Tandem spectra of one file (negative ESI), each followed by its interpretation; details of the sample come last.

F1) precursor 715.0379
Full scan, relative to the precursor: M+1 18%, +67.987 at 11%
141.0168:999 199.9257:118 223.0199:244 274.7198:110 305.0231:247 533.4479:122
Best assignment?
Reads as salt cluster ion (C18H27O18Na8-). Eluted at 46 s. CE 30.

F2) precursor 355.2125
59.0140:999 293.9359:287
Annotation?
Ion formula probably C19H31O6-. This scan alone may not settle the call. The spectrum may be mixed. Eluted at 62 s. CE 30.
Fragment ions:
- 59.0140: C2H3O2-

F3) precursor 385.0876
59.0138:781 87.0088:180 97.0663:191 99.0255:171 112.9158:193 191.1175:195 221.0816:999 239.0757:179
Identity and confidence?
No formula scored well. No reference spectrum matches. The spectrum may be mixed. Eluted at 47 s. CE 30.

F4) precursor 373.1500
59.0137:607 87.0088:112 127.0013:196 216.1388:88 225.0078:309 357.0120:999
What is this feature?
Ion formula probably C17H25O9-. This scan alone may not settle the call. Some main peaks are unassigned, so the spectrum may be mixed. The spectrum may be mixed. Eluted at 48 s. CE 30.

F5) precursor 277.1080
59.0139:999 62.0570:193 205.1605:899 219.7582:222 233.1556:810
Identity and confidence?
Composition C15H17O5-; not identified further. This scan alone may not settle the call. Some main peaks are unassigned, so the spectrum may be mixed. The spectrum may be mixed. Eluted at 52 s. CE 30.

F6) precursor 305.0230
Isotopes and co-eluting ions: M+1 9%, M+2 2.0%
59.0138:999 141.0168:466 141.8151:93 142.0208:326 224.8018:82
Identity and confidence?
Reads as salt cluster ion (C8H12O8Na3-). Eluted at 46 s. CE 30.

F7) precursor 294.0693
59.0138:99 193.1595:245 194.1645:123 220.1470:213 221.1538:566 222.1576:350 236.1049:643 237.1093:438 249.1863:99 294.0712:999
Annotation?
No formula scored well. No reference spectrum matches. The spectrum may be mixed. Eluted at 67 s. CE 30.

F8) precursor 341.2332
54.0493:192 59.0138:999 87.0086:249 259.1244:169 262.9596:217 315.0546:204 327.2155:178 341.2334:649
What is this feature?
No formula scored well. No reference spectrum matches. The spectrum may be mixed. Eluted at 61 s. CE 30.

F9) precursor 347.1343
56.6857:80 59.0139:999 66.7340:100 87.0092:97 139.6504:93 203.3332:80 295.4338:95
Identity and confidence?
Composition C15H23O9-; not identified further. This ion alone may not settle the call. The spectrum may be mixed. Eluted at 53 s. CE 30.
Fragment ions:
- 87.0092: C3H3O3-
- 59.0139: C2H3O2-

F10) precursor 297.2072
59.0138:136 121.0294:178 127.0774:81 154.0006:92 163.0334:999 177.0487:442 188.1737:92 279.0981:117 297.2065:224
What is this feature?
Composition C17H29O4-; not identified further. This scan alone may not settle the call. The spectrum may be mixed. Eluted at 66 s. CE 30.

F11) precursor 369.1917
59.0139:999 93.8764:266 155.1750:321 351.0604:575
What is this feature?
Ion formula probably C19H29O7-. This ion alone may not settle the call. The spectrum may be mixed. Eluted at 59 s. CE 30.

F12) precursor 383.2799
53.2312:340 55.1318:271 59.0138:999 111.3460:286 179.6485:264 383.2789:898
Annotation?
Ion formula probably C22H39O5-. This scan alone may not settle the call. The spectrum may be mixed. Eluted at 63 s. CE 30.

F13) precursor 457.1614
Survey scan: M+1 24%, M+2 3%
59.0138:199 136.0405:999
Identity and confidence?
Formula candidates: C23H25N2O8-, score 0.82. The first would be C23H26N2O8 as [M-H]-. If C23H25N2O8-: main product ions: 136.0405 C7H6NO2-, 59.0138 C2H3O2-. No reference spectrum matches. Eluted at 50 s. CE 30.

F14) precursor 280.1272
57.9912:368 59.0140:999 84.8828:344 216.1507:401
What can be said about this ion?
Composition C15H19O5-; not identified further. The selected precursor is its M+1 isotope peak. The spectrum may be mixed. Eluted at 54 s. CE 30.

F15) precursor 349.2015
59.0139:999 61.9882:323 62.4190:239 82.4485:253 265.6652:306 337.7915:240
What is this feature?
Composition C20H29O5-; not identified further. Some main peaks are unassigned, so the spectrum may be mixed. The spectrum may be mixed. Eluted at 55 s. CE 30.

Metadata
Organism: Caenorhabditis elegans
Acquired on: Thermo Orbitrap ID-X Tribrid
Preparation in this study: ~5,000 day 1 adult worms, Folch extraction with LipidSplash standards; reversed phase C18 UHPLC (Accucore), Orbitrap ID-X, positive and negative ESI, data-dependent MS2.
Medium: NGM plates with OP50, 51 mM NaCl
Time: day 1 adult
Material: whole worms (day 1 adults)
Method: negative mode lipidomics, C18
Genotype: osm-8(dr170) mutant
Title: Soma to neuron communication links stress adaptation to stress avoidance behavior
